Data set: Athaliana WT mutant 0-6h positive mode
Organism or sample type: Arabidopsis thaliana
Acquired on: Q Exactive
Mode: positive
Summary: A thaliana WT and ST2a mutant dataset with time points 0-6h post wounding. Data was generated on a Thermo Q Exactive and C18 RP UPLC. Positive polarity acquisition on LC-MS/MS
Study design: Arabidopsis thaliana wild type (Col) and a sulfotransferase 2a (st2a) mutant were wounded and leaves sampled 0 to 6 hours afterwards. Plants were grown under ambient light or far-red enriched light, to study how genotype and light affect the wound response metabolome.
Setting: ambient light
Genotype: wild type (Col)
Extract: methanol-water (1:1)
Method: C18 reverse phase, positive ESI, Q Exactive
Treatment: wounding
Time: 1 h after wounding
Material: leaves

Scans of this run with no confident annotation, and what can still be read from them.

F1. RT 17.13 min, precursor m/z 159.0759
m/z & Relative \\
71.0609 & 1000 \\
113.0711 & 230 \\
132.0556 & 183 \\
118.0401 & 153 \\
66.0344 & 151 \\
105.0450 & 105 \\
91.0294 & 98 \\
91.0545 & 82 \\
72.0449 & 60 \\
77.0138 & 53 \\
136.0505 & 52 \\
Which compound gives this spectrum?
Mass differences fit CH2O2 to 113.0711, 3 H2O to 105.0450. Candidate ion formulas, none certain: C6H11N2O3+, score 0.93. Top candidate: [M+H]+ of C6H10N2O3. Assuming C6H11N2O3+: fragments: 113.0711 C5H9N2O+, 105.0450 C6H5N2+, 91.0294 C5H3N2+, 77.0138 C4HN2+, 72.0449 C3H6NO+, 71.0609 C3H7N2+, 66.0344 C4H4N+. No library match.

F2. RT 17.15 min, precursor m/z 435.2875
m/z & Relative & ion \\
105.0701 & 1000 & C8H9+ \\
109.0649 & 911 & C7H9O+ \\
91.0546 & 672 & C7H7+ \\
119.0857 & 527 & C9H11+ \\
79.0547 & 509 & C6H7+ \\
145.1010 & 509 & C11H13+ \\
93.0703 & 502 & C7H9+ \\
107.0857 & 473 & C8H11+ \\
121.1012 & 460 & C9H13+ \\
167.1064 & 446 & C10H15O2+ \\
157.1010 & 425 & C12H13+ \\
159.0802 & 411 & C11H11O+ \\
131.0855 & 390 & C10H11+ \\
128.0619 & 377 & C10H8+• \\
143.0853 & 375 & C11H11+ \\
129.0698 & 355 & C10H9+ \\
142.0776 & 351 & C11H10+• \\
81.0704 & 335 & C6H9+ \\
156.0930 & 265 & C12H12+• \\
95.0495 & 260 & C6H7O+ \\
141.0697 & 256 & C11H9+ \\
117.0699 & 250 & C9H9+ \\
165.0696 & 249 & C13H9+ \\
193.1009 & 243 & C15H13+ \\
67.0547 & 241 & C5H7+ \\
155.0852 & 236 & C12H11+ \\
183.1165 & 235 & C14H15+ \\
179.0853 & 234 & C14H11+ \\
171.1165 & 227 & C13H15+ \\
135.0804 & 224 & C9H11O+ \\
195.1166 & 215 & C15H15+ \\
95.0859 & 208 & C7H11+ \\
181.1010 & 205 & C14H13+ \\
167.0853 & 200 & C13H11+ \\
207.1166 & 193 & C16H15+ \\
159.1168 & 190 & C12H15+ \\
Best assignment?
Tentative composition C29H39O3+. A better scan would help confirm this.

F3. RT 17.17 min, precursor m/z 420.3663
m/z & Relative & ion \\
89.0601 & 1000 &  \\
195.1225 & 738 & C8H19O5+ \\
133.0858 & 610 &  \\
105.0701 & 248 & C8H9+ \\
91.0546 & 184 & C7H7+ \\
119.0855 & 158 & C9H11+ \\
142.0776 & 138 &  \\
145.1010 & 136 & C11H13+ \\
93.0703 & 133 & C7H9+ \\
177.1120 & 116 &  \\
79.0546 & 111 & C6H7+ \\
183.1164 & 111 &  \\
157.1010 & 107 & C12H13+ \\
149.0232 & 100 &  \\
143.0856 & 98 & C11H11+ \\
57.0705 & 90 & C4H9+ \\
95.0857 & 89 & C7H11+ \\
129.0699 & 82 & C10H9+ \\
151.0963 & 81 & C6H15O4+ \\
131.0856 & 79 & C10H11+ \\
171.1167 & 78 & C13H15+ \\
95.0494 & 72 & C6H7O+ \\
107.0705 & 71 & C4H11O3+ \\
71.0859 & 69 & C5H11+ \\
117.0696 & 68 & C9H9+ \\
121.1011 & 57 & C9H13+ \\
167.0850 & 55 &  \\
165.0699 & 54 &  \\
395.9753 & 54 &  \\
55.0547 & 54 & C4H7+ \\
74.0145 & 51 &  \\
60.9920 & 50 & CHO3+ \\
173.1322 & 50 & C13H17+ \\
359.2908 & 50 &  \\
373.1373 & 49 &  \\
109.0651 & 48 & C7H9O+ \\
Identity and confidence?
Tentative composition C23H50NO5+. This ion alone may not settle the call.

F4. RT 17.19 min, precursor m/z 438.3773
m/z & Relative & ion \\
89.0601 & 1000 &  \\
133.0858 & 693 &  \\
239.1486 & 271 & C10H23O6+ \\
177.1118 & 102 &  \\
195.1222 & 68 & C8H19O5+ \\
130.0863 & 54 &  \\
216.9872 & 53 &  \\
151.0963 & 52 & C6H15O4+ \\
57.0705 & 40 & C4H9+ \\
Which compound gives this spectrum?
Likely formula C23H48O6 ([M+NH4]+, ion C23H52NO6+). Class: Organooxygen compounds.
Ranked candidates for C23H48O6 [M+NH4]+: 0.20 2-[2-[2-[2-(2-tridecoxyethoxy)ethoxy]ethoxy]ethoxy]ethanol, CCCCCCCCCCCCCOCCOCCOCCOCCOCCO | 0.11 CCCCCCCCCCCC(C)OCCOCCOCCOCCOCCO (in silico) | 0.69 not listed

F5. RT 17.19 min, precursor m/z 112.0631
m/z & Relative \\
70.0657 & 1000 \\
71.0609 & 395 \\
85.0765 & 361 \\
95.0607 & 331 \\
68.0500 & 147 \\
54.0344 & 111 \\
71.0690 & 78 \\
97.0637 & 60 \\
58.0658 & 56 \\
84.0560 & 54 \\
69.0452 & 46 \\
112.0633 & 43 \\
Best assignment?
Low-mass fragments fit 95.0607 C5H7N2+, 84.0560 C3H6N3+, 71.0609 C3H7N2+, 70.0657 C4H8N+, 68.0500 C4H6N+, 58.0658 C3H8N+, 54.0344 C3H4N+. Often a marker: 70.0657 (proline immonium); isomers are possible. No formula scored well. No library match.

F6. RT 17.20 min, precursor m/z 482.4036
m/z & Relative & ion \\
89.0601 & 1000 &  \\
133.0858 & 521 &  \\
177.1118 & 116 &  \\
283.1744 & 96 &  \\
239.1484 & 45 &  \\
57.0705 & 42 & C4H9+ \\
130.0862 & 42 &  \\
What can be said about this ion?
Likely formula C25H52O7 ([M+NH4]+, ion C25H56NO7+). Class: Organooxygen compounds.
Ranked candidates for C25H52O7 [M+NH4]+: 0.24 CCCCCCCCCCCCCOCCOCCOCCOCCOCCOCCO | 0.08 CCCCCCCCCCCC(C)OCCOCCOCCOCCOCCOCCO (in silico) | 0.68 not listed

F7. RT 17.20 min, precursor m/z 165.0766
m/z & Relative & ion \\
122.0713 & 1000 & C6H8N3+ loss of HNCO \\
124.0869 & 529 &  \\
83.0608 & 342 & C4H7N2+ loss of C3H2N2O \\
81.0452 & 255 & C4H5N2+ loss of C3H4N2O \\
95.0607 & 219 & C5H7N2+ loss of C2H2N2O \\
123.0665 & 193 & C5H7N4+ loss of C2H2O \\
68.0500 & 192 & C4H6N+ loss of C3H3N3O \\
165.0769 & 150 & precursor \\
56.0501 & 145 & C3H6N+ \\
148.0867 & 131 &  \\
97.0763 & 116 & C5H9N2+ loss of C2N2O \\
138.1024 & 105 &  \\
107.0605 & 96 & C6H7N2+ loss of CH2N2O \\
110.0714 & 89 & C5H8N3+ loss of C2HNO \\
80.0499 & 79 & C5H6N+ loss of C2H3N3O \\
123.0917 & 79 &  \\
54.0344 & 74 & C3H4N+ \\
125.0946 & 64 &  \\
124.0505 & 63 & C5H6N3O+ loss of C2H3N \\
82.0656 & 62 & C5H8N+ loss of C2HN3O \\
69.0453 & 60 & C3H5N2+ loss of C4H4N2O \\
96.0559 & 57 & C4H6N3+ loss of C3H3NO \\
111.0793 & 57 &  \\
70.0657 & 56 & C4H8N+ loss of C3HN3O \\
123.0791 & 54 &  \\
67.0296 & 48 & C3H3N2+ loss of C4H6N2O \\
121.0760 & 47 &  \\
98.0715 & 45 & C4H8N3+ loss of C3HNO \\
55.0297 & 43 & C2H3N2+ \\
What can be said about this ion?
Likely formula C7H8N4O ([M+H]+, ion C7H9N4O+).

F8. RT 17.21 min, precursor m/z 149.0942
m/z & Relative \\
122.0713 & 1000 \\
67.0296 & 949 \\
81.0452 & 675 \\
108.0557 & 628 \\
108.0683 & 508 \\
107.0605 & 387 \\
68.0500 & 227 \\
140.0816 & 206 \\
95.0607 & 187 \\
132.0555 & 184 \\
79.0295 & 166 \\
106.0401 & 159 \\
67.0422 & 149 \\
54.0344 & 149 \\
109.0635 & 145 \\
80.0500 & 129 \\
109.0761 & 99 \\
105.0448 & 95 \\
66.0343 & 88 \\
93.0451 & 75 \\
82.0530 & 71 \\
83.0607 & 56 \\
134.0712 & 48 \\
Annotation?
Low-mass fragments fit 122.0713 C6H8N3+, 109.0761 C6H9N2+, 108.0557 C5H6N3+, 107.0605 C6H7N2+, 106.0401 C5H4N3+, 105.0448 C6H5N2+, 95.0607 C5H7N2+, 93.0451 C5H5N2+, 83.0607 C4H7N2+, 81.0452 C4H5N2+, 80.0500 C5H6N+, 79.0295 C4H3N2+. No formula scored well. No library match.

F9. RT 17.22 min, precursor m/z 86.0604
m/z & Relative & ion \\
86.0605 & 1000 & precursor \\
58.0657 & 852 & C3H8N+ loss of CO \\
71.0735 & 560 &  \\
69.0534 & 248 &  \\
69.0578 & 223 &  \\
55.0184 & 181 & C3H3O+ loss of CH5N \\
68.0500 & 174 & C4H6N+ loss of H2O \\
71.0609 & 162 &  \\
56.0501 & 155 & C3H6N+ loss of CH2O \\
59.0691 & 115 &  \\
70.0656 & 83 &  \\
69.0704 & 66 &  \\
57.0579 & 54 &  \\
69.0453 & 52 &  \\
69.0340 & 51 & C4H5O+ loss of NH3 \\
What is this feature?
Likely formula C4H7NO ([M+H]+, ion C4H8NO+).
Ranked candidates for C4H7NO [M+H]+: 0.15 Methacrylamide, C=C(C)C(N)=O | 0.85 not listed

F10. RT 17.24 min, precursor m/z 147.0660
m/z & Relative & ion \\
147.0663 & 1000 & precursor \\
64.9278 & 845 &  \\
123.9643 & 730 &  \\
120.0556 & 646 & C6H6N3+ loss of HCN \\
106.0401 & 236 & C5H4N3+ loss of C2H3N \\
79.0295 & 234 & C4H3N2+ loss of C3H4N2 \\
107.0479 & 224 & C5H5N3+• \\
93.0450 & 129 & C5H5N2+ loss of C2H2N2 \\
105.0449 & 116 & C6H5N2+ loss of CH2N2 \\
138.0659 & 97 &  \\
106.0527 & 90 & C6H6N2+• \\
105.9539 & 73 &  \\
54.0344 & 59 & C3H4N+ loss of C4H3N3 \\
65.0265 & 45 &  \\
124.0506 & 43 &  \\
130.0399 & 38 & C7H4N3+ loss of NH3 \\
119.0605 & 35 &  \\
What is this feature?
Likely formula C7H6N4 ([M+H]+, ion C7H7N4+).

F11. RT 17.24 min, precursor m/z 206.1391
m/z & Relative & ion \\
122.0713 & 1000 & C6H8N3+ loss of C4H8N2 \\
164.0928 & 262 & C7H10N5+ loss of C3H6 \\
206.1397 & 203 & precursor \\
81.0452 & 115 & C4H5N2+ \\
163.0975 & 89 & C8H11N4+ loss of C2H5N \\
123.0665 & 88 & C5H7N4+ loss of C5H9N \\
124.0869 & 77 & C6H10N3+ loss of C4H6N2 \\
95.0607 & 76 & C5H7N2+ \\
165.1131 & 70 & C8H13N4+ loss of C2H3N \\
147.0663 & 68 & C7H7N4+ loss of C3H9N \\
110.0714 & 68 & C5H8N3+ loss of C5H8N2 \\
112.0870 & 60 & C5H10N3+ loss of C5H6N2 \\
189.1130 & 59 & C10H13N4+ loss of NH3 \\
97.0763 & 59 & C5H9N2+ \\
137.0820 & 58 & C6H9N4+ loss of C4H7N \\
109.0762 & 57 & C6H9N2+ loss of C4H7N3 \\
148.0867 & 55 & C8H10N3+ loss of C2H6N2 \\
68.0500 & 55 & C4H6N+ \\
56.0501 & 51 & C3H6N+ \\
136.0867 & 47 & C7H10N3+ loss of C3H6N2 \\
83.0608 & 47 & C4H7N2+ \\
123.0791 & 45 &  \\
54.0344 & 44 & C3H4N+ \\
137.0946 & 43 &  \\
123.0916 & 41 & C7H11N2+ loss of C3H5N3 \\
Annotation?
Tentative composition C10H16N5+.

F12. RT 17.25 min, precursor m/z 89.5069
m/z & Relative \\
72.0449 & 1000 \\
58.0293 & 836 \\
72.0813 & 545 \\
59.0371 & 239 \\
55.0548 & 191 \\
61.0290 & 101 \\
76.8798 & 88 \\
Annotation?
No formula scored well. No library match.

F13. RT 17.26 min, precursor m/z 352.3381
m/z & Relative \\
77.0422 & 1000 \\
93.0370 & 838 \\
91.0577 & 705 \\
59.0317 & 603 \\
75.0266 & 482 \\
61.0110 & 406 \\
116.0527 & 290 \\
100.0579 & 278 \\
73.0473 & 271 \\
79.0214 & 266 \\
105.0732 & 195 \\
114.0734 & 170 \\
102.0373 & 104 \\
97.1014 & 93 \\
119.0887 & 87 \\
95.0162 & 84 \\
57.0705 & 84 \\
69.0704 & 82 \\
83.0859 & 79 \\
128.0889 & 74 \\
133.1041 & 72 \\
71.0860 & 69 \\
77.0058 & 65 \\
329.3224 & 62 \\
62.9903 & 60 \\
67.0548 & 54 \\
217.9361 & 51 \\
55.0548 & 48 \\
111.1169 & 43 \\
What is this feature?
Low-mass fragments fit 97.1014 C7H13+, 83.0859 C6H11+, 71.0860 C5H11+, 69.0704 C5H9+, 67.0548 C5H7+, 57.0705 C4H9+. No formula scored well. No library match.

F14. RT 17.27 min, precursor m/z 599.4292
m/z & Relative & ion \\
91.0546 & 1000 & C7H7+ \\
105.0701 & 964 & C8H9+ \\
221.1532 & 922 & C14H21O2+ \\
93.0702 & 848 & C7H9+ \\
119.0855 & 716 & C9H11+ \\
67.0548 & 691 & C5H7+ \\
79.0547 & 667 & C6H7+ \\
165.0907 & 655 & C10H13O2+ \\
81.0703 & 559 & C6H9+ \\
95.0858 & 490 & C7H11+ \\
145.1009 & 479 & C11H13+ \\
107.0857 & 450 & C8H11+ \\
157.1009 & 427 & C12H13+ \\
275.1998 & 422 & C16H28NaO2+ \\
95.0495 & 397 & C6H7O+ \\
121.1012 & 376 & C9H13+ \\
55.0548 & 375 & C4H7+ \\
133.1010 & 345 & C10H13+ \\
143.0853 & 336 & C11H11+ \\
123.0804 & 335 & C8H11O+ \\
131.0854 & 326 & C10H11+ \\
142.0775 & 316 & C11H10+• \\
203.1426 & 299 & C14H19O+ \\
169.1009 & 295 & C13H13+ \\
97.0650 & 292 & C6H9O+ \\
117.0699 & 278 & C9H9+ \\
147.0801 & 271 & C10H11O+ \\
171.1165 & 264 & C13H15+ \\
129.0698 & 263 & C10H9+ \\
151.0751 & 231 & C9H11O2+ \\
159.1166 & 229 & C12H15+ \\
155.0852 & 227 & C12H11+ \\
135.0803 & 225 & C9H11O+ \\
181.1219 & 222 & C11H17O2+ \\
128.0619 & 218 & C10H8+• \\
69.0340 & 213 & C4H5O+ \\
What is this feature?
Tentative composition C35H60NaO6+. This spectrum alone may not be enough to confirm it.
Ranked candidates for C35H60O6 [M+Na]+: 0.12 Daucosterol, CCC(CCC(C)C1CCC2C3CC=C4CC(OC5OC(CO)C(O)C(O)C5O)CCC4(C)C3CCC12C)C(C)C | 0.88 not listed

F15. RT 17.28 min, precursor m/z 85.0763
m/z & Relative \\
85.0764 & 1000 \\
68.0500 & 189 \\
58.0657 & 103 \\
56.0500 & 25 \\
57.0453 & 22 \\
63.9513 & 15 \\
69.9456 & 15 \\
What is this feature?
Mass differences fit NH3 to 68.0500, HCN to 58.0657, C2H4 to 57.0453. Low-mass fragments fit 68.0500 C4H6N+, 58.0657 C3H8N+, 57.0453 C2H5N2+, 56.0500 C3H6N+. No formula scored well. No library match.

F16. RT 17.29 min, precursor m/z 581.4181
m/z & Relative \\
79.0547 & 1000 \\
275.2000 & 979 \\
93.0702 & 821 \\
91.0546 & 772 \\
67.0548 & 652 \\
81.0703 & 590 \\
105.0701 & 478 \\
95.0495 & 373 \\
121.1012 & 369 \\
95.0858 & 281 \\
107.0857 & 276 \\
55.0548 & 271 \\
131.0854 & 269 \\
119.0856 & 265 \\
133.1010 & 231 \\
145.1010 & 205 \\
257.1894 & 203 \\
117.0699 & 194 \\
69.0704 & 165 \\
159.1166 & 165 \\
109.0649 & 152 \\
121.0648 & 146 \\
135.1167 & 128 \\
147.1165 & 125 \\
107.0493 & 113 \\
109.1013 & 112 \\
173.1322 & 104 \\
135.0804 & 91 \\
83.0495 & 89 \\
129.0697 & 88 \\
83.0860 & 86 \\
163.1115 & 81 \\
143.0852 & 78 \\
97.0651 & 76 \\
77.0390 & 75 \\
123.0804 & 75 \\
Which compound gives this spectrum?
Low-mass fragments fit 173.1322 C13H17+, 159.1166 C12H15+, 147.1165 C11H15+, 145.1010 C11H13+, 135.1167 C10H15+, 135.0804 C9H11O+, 133.1010 C10H13+, 131.0854 C10H11+, 129.0697 C10H9+, 123.0804 C8H11O+, 121.1012 C9H13+, 121.0648 C8H9O+, 119.0856 C9H11+, 117.0699 C9H9+, 109.1013 C8H13+, 109.0649 C7H9O+, 107.0857 C8H11+, 107.0493 C7H7O+, 105.0701 C8H9+, 97.0651 C6H9O+, 95.0858 C7H11+, 95.0495 C6H7O+, 93.0702 C7H9+, 91.0546 C7H7+, 83.0860 C6H11+, 83.0495 C5H7O+, 81.0703 C6H9+, 79.0547 C6H7+, 77.0390 C6H5+, 69.0704 C5H9+, 67.0548 C5H7+, 55.0548 C4H7+. Often a marker: 91.0546 (benzyl or tropylium); isomers are possible. No formula scored well. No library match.
